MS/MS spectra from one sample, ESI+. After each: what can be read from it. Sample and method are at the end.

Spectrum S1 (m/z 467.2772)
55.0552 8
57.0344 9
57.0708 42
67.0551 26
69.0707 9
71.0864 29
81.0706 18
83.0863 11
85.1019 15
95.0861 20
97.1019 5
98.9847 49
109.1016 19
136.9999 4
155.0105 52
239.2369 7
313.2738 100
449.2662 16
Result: Tentative composition C22H44O8P+. Class: Glycerophospholipids. Collision energy 27.5.
Peak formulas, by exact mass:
  55.0552 C4H7+
  57.0344 C3H5O+
  57.0708 C4H9+
  67.0551 C5H7+
  69.0707 C5H9+
  71.0864 C5H11+
  81.0706 C6H9+
  83.0863 C6H11+
  85.1019 C6H13+
  95.0861 C7H11+
  97.1019 C7H13+
  98.9847 H4O4P+
  109.1016 C8H13+
  136.9999 C3H6O4P+
  155.0105 C3H8O5P+
  239.2369 C16H31O+
  313.2738 C19H37O3+
  449.2662 C22H42O7P+

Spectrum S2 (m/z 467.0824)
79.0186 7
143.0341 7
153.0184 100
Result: [M+H-H2O]+ of C20H20O14; a weak lead is O=C(OCC1OC(OC(=O)c2cc(O)c(O)c(O)c2)C(O)C(O)C1O)c1cc(O)c(O)c(O)c1 or something close to it. Class: Benzene and substituted derivatives. Collision energy 27.5.
Peak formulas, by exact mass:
  79.0186 C5H3O+
  143.0341 C6H7O4+
  153.0184 C7H5O4+
Structure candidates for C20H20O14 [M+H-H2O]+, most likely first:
  Hamamelitannin, O=C(OCC1OC(O)C(O)(COC(=O)c2cc(O)c(O)c(O)c2)C1O)c1cc(O)c(O)c(O)c1 0.10
  O=C(OCC1OC(O)C(OC(=O)c2cc(O)c(O)c(O)c2)C(O)C1O)c1cc(O)c(O)c(O)c1 0.09
  O=C(OCC1OC(OC(=O)c2cc(O)c(O)c(O)c2)C(O)C(O)C1O)c1cc(O)c(O)c(O)c1 0.08
  O=CC(O)C(O)C(OC(=O)c1cc(O)c(O)c(O)c1)C(O)COC(=O)c1cc(O)c(O)c(O)c1 0.06
  O=C(OCC1OC(O)C(O)C(OC(=O)c2cc(O)c(O)c(O)c2)C1O)c1cc(O)c(O)c(O)c1 0.04
  something else 0.63

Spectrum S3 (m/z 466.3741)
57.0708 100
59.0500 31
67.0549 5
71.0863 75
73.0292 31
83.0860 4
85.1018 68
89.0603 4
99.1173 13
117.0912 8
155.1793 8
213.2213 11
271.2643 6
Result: Likely formula C24H48O7 ([M+NH4]+, ion C24H52NO7+). Collision energy 27.5.
Peak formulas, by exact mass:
  57.0708 C4H9+
  59.0500 C3H7O+
  67.0549 C5H7+
  71.0863 C5H11+
  73.0292 C3H5O2+
  83.0860 C6H11+
  85.1018 C6H13+
  99.1173 C7H15+
  117.0912 C6H13O2+
  155.1793 C11H23+
  213.2213 C14H29O+
  271.2643 C17H35O2+

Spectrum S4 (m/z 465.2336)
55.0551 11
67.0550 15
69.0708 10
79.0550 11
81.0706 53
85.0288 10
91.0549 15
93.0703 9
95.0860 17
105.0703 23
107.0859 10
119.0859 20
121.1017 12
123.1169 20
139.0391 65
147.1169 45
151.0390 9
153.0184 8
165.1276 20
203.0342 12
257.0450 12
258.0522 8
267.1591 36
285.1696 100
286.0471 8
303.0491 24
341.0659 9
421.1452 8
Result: Likely formula C21H36O11 ([M+H]+, ion C21H37O11+). Collision energy 27.5.
Peak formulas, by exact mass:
  55.0551 C4H7+
  67.0550 C5H7+
  69.0708 C5H9+
  79.0550 C6H7+
  81.0706 C6H9+
  85.0288 C4H5O2+
  91.0549 C7H7+
  93.0703 C7H9+
  95.0860 C7H11+
  105.0703 C8H9+
  107.0859 C8H11+
  119.0859 C9H11+
  121.1017 C9H13+
  123.1169 C9H15+
  139.0391 C7H7O3+
  147.1169 C11H15+
  151.0390 C8H7O3+
  153.0184 C7H5O4+
  165.1276 C11H17O+
  203.0342 C11H7O4+
  267.1591 C15H23O4+
  285.1696 C15H25O5+

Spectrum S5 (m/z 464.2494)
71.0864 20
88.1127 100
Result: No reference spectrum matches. Candidate ion formulas, none certain: C21H38NO10+, score 0.84. Fragments with one fitting formula: 88.1127 C5H14N+. Collision energy 27.5.

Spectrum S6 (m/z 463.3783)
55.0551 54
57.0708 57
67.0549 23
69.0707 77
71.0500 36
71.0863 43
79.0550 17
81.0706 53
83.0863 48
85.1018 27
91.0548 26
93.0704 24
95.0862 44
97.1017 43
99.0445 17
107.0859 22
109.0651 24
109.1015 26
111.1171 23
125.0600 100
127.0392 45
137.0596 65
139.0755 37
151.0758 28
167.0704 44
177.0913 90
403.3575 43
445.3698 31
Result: Likely formula C29H50O4 ([M+H]+, ion C29H51O4+). Collision energy 27.5.
Peak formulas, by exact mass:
  55.0551 C4H7+
  57.0708 C4H9+
  67.0549 C5H7+
  69.0707 C5H9+
  71.0500 C4H7O+
  71.0863 C5H11+
  79.0550 C6H7+
  81.0706 C6H9+
  83.0863 C6H11+
  85.1018 C6H13+
  91.0548 C7H7+
  93.0704 C7H9+
  95.0862 C7H11+
  97.1017 C7H13+
  99.0445 C5H7O2+
  107.0859 C8H11+
  109.0651 C7H9O+
  109.1015 C8H13+
  111.1171 C8H15+
  125.0600 C7H9O2+
  127.0392 C6H7O3+
  137.0596 C8H9O2+
  139.0755 C8H11O2+
  151.0758 C9H11O2+
  167.0704 C9H11O3+
  177.0913 C11H13O2+
  403.3575 C27H47O2+
Structure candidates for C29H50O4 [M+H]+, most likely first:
  CC1=C(C)C(=O)C2(CCC(C)(O)CCCC(C)CCCC(C)CCCC(C)C)OC2(C)C1=O 0.12
  Alpha-Tocospiro A, CC(=O)C1(O)C(C)=C(C)C(=O)C12CCC(C)(CCCC(C)CCCC(C)CCCC(C)C)O2 0.08
  CC1=C(CCC(C)(O)CCCC(C)CCCC(C)CCCC(C)C)C(=O)C2(C)OC2(C)C1=O 0.08
  CC(=O)C12OC(C)(CCCC(C)CCCC(C)CCCC(C)C)CCC1(O)C(=O)C(C)=C2C 0.06
  CC1=C(C)C(=O)C2(CCC(C)(CCCC(C)CCCC(C)CCCC(C)C)O2)C(C)(O)C1=O 0.04
  something else 0.62

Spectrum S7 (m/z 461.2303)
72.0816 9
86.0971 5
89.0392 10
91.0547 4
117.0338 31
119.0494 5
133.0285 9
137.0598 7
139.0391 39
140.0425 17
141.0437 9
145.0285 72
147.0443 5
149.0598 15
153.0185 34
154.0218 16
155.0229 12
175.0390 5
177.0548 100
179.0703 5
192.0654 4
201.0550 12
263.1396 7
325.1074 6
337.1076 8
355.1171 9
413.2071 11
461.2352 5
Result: Likely formula C24H32N2O7 ([M+H]+, ion C24H33N2O7+). Collision energy 27.5.
Peak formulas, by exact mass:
  72.0816 C4H10N+
  86.0971 C5H12N+
  89.0392 C7H5+
  91.0547 C7H7+
  117.0338 C8H5O+
  119.0494 C8H7O+
  133.0285 C8H5O2+
  137.0598 C8H9O2+
  139.0391 C7H7O3+
  145.0285 C9H5O2+
  147.0443 C9H7O2+
  149.0598 C9H9O2+
  153.0185 C7H5O4+
  175.0390 C10H7O3+
  177.0548 C10H9O3+
  179.0703 C10H11O3+
  192.0654 C10H10NO3+
  201.0550 C12H9O3+
  263.1396 C14H19N2O3+
  413.2071 C23H29N2O5+
Structure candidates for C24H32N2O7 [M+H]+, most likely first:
  COc1cc(C(O)C(CO)Oc2ccc(C=CC(=O)NCCCCN)cc2OC)ccc1O (in silico) 0.14
  something else 0.86

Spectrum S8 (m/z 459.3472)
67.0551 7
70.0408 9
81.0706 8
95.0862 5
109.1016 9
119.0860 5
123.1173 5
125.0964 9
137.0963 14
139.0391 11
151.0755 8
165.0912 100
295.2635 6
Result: Likely formula C29H46O4 ([M+H]+, ion C29H47O4+). Class: Prenol lipids. Collision energy 27.5.
Peak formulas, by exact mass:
  67.0551 C5H7+
  81.0706 C6H9+
  95.0862 C7H11+
  109.1016 C8H13+
  119.0860 C9H11+
  123.1173 C9H15+
  125.0964 C8H13O+
  137.0963 C9H13O+
  139.0391 C7H7O3+
  151.0755 C9H11O2+
  165.0912 C10H13O2+
  295.2635 C19H35O2+

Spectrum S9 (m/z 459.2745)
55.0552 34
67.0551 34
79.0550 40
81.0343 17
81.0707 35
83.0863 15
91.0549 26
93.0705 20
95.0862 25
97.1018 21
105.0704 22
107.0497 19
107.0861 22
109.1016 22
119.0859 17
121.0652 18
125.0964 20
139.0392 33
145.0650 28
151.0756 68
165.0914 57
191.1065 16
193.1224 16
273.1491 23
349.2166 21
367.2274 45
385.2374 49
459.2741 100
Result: Tentative composition C27H39O6+. Collision energy 27.5.
Peak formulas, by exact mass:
  55.0552 C4H7+
  67.0551 C5H7+
  79.0550 C6H7+
  81.0343 C5H5O+
  81.0707 C6H9+
  83.0863 C6H11+
  91.0549 C7H7+
  93.0705 C7H9+
  95.0862 C7H11+
  97.1018 C7H13+
  105.0704 C8H9+
  107.0497 C7H7O+
  107.0861 C8H11+
  109.1016 C8H13+
  119.0859 C9H11+
  121.0652 C8H9O+
  125.0964 C8H13O+
  139.0392 C7H7O3+
  145.0650 C10H9O+
  151.0756 C9H11O2+
  165.0914 C10H13O2+
  191.1065 C12H15O2+
  193.1224 C12H17O2+
  273.1491 C17H21O3+
  349.2166 C24H29O2+
  367.2274 C24H31O3+
  385.2374 C24H33O4+
  459.2741 C27H39O6+ (precursor)

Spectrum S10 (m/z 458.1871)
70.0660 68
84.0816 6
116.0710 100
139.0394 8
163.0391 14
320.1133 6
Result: Likely formula C17H31NO13 ([M+H]+, ion C17H32NO13+). Collision energy 27.5.
Peak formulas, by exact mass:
  70.0660 C4H8N+
  84.0816 C5H10N+
  116.0710 C5H10NO2+
  139.0394 C7H7O3+
  163.0391 C9H7O3+
Structure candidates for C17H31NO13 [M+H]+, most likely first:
  CC(C)(OCC1OC(OC2OC(CO)C(O)C(O)C2O)C(O)C(O)C1O)C(N)C(=O)O 0.12
  something else 0.88

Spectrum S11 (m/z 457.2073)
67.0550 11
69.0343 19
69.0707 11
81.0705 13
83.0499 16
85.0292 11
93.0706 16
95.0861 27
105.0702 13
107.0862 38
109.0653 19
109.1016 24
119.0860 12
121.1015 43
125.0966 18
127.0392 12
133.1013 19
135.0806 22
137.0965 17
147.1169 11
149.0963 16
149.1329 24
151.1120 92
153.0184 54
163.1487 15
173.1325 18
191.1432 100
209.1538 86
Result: Likely formula C22H32O10 ([M+H]+, ion C22H33O10+). Collision energy 27.5.
Peak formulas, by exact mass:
  67.0550 C5H7+
  69.0343 C4H5O+
  69.0707 C5H9+
  81.0705 C6H9+
  83.0499 C5H7O+
  85.0292 C4H5O2+
  93.0706 C7H9+
  95.0861 C7H11+
  105.0702 C8H9+
  107.0862 C8H11+
  109.0653 C7H9O+
  109.1016 C8H13+
  119.0860 C9H11+
  121.1015 C9H13+
  125.0966 C8H13O+
  127.0392 C6H7O3+
  133.1013 C10H13+
  135.0806 C9H11O+
  137.0965 C9H13O+
  147.1169 C11H15+
  149.0963 C10H13O+
  149.1329 C11H17+
  151.1120 C10H15O+
  153.0184 C7H5O4+
  163.1487 C12H19+
  173.1325 C13H17+
  191.1432 C13H19O+
  209.1538 C13H21O2+
Structure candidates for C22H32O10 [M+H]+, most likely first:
  CC1=CC(=O)CC(C)(C)C1C=CC(C)OC1OC(COC(=O)CC(=O)O)C(O)C(O)C1O (in silico) 0.14
  something else 0.86

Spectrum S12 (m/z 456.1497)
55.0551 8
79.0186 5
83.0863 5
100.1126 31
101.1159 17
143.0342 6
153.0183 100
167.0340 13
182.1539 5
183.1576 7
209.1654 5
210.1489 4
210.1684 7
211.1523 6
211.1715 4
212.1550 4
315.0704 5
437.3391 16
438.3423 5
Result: Tentative composition C20H26NO11+. Collision energy 27.5.
Peak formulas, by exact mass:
  55.0551 C4H7+
  79.0186 C5H3O+
  83.0863 C6H11+
  143.0342 C6H7O4+
  153.0183 C7H5O4+
  167.0340 C8H7O4+
  182.1539 C11H20NO+
  210.1489 C12H20NO2+

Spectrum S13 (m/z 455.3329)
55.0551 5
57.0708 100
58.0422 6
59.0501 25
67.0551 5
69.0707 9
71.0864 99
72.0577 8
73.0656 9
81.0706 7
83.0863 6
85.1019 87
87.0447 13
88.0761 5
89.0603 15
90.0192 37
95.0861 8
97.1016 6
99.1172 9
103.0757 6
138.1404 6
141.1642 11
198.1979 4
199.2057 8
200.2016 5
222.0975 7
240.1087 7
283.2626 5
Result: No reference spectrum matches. No confident formula. Fragments with one fitting formula: 141.1642 C10H21+, 103.0757 C5H11O2+, 99.1172 C7H15+, 97.1016 C7H13+, 95.0861 C7H11+, 89.0603 C4H9O2+, 88.0761 C4H10NO+. Commonly read as 89.0603 (polyethylene glycol unit), though other structures fit. Collision energy 27.5.

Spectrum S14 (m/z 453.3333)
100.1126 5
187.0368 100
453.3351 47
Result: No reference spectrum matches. Candidate ion formulas, none certain: C23H50O6P+, score 0.33. Collision energy 27.5.

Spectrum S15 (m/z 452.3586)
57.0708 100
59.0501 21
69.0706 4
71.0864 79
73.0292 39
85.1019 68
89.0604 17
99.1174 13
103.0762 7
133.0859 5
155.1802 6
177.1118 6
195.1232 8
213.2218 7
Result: Likely formula C23H46O7 ([M+NH4]+, ion C23H50NO7+). Collision energy 27.5.
Peak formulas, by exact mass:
  57.0708 C4H9+
  59.0501 C3H7O+
  69.0706 C5H9+
  71.0864 C5H11+
  73.0292 C3H5O2+
  85.1019 C6H13+
  89.0604 C4H9O2+
  99.1174 C7H15+
  103.0762 C5H11O2+
  133.0859 C6H13O3+
  155.1802 C11H23+
  177.1118 C8H17O4+
  195.1232 C8H19O5+
  213.2218 C14H29O+

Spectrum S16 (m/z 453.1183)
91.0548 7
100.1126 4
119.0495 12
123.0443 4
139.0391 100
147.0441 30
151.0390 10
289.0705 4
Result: [M+H]+ of C24H20O9; a weak lead is Epigallocatechin 3-O-p-coumarate, O=C(C=Cc1ccc(O)cc1)OC1Cc2c(O)cc(O)cc2OC1c1cc(O)c(O)c(O)c1 or something close to it. Class: Flavonoids. Collision energy 27.5.
Peak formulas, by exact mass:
  91.0548 C7H7+
  119.0495 C8H7O+
  123.0443 C7H7O2+
  139.0391 C7H7O3+
  147.0441 C9H7O2+
  151.0390 C8H7O3+
  289.0705 C15H13O6+
Structure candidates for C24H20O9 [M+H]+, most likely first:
  Epigallocatechin 3-O-p-coumarate, O=C(C=Cc1ccc(O)cc1)OC1Cc2c(O)cc(O)cc2OC1c1cc(O)c(O)c(O)c1 0.38
  something else 0.62

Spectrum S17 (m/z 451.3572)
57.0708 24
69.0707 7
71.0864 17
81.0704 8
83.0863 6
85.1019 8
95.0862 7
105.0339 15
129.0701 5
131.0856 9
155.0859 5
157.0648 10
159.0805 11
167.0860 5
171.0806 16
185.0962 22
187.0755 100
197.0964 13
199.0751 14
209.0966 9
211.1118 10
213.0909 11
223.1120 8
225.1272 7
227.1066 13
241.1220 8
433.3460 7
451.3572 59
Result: [M+H]+ of C31H46O2; a weak lead is Phylloquinone, CC(=CCC1=C(C)C(=O)c2ccccc2C1=O)CCCC(C)CCCC(C)CCCC(C)C or something close to it. Class: Prenol lipids. Collision energy 27.5.
Peak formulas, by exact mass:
  57.0708 C4H9+
  69.0707 C5H9+
  71.0864 C5H11+
  81.0704 C6H9+
  83.0863 C6H11+
  85.1019 C6H13+
  95.0862 C7H11+
  105.0339 C7H5O+
  129.0701 C10H9+
  131.0856 C10H11+
  155.0859 C12H11+
  157.0648 C11H9O+
  159.0805 C11H11O+
  167.0860 C13H11+
  171.0806 C12H11O+
  185.0962 C13H13O+
  187.0755 C12H11O2+
  197.0964 C14H13O+
  199.0751 C13H11O2+
  209.0966 C15H13O+
  211.1118 C15H15O+
  213.0909 C14H13O2+
  223.1120 C16H15O+
  225.1272 C16H17O+
  227.1066 C15H15O2+
  241.1220 C16H17O2+
  433.3460 C31H45O+
  451.3572 C31H47O2+ (precursor)
Structure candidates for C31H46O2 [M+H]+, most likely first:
  Phylloquinone, CC(=CCC1=C(C)C(=O)c2ccccc2C1=O)CCCC(C)CCCC(C)CCCC(C)C 0.56
  CC(=CCC1=C(C)C(=O)c2ccccc2C1=O)CCCC(C)CCC(C)CCCCC(C)C 0.13
  Cc1c2c(c3ccccc3c1O)OC(C)(CCCC(C)CCCC(C)CCCC(C)C)C=C2 0.06
  something else 0.25

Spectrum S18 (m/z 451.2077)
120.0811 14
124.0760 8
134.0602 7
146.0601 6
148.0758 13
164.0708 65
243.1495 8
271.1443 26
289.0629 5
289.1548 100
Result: Tentative composition C22H31N2O8+. Collision energy 27.5.
Peak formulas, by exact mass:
  120.0811 C8H10N+
  124.0760 C7H10NO+
  134.0602 C8H8NO+
  146.0601 C9H8NO+
  148.0758 C9H10NO+
  164.0708 C9H10NO2+
  243.1495 C15H19N2O+
  271.1443 C16H19N2O2+
  289.1548 C16H21N2O3+

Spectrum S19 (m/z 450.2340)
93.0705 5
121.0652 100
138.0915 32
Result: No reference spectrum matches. Candidate ion formulas, none certain: C20H36NO10+, score 0.89. Top candidate: [M+NH4]+ of C20H32O10. If C20H36NO10+: main product ions: 121.0652 C8H9O+, 93.0705 C7H9+. Collision energy 27.5.

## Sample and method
Source given for the study: Calliandra haematocephala
Mass spectrometer: Q Exactive
Project: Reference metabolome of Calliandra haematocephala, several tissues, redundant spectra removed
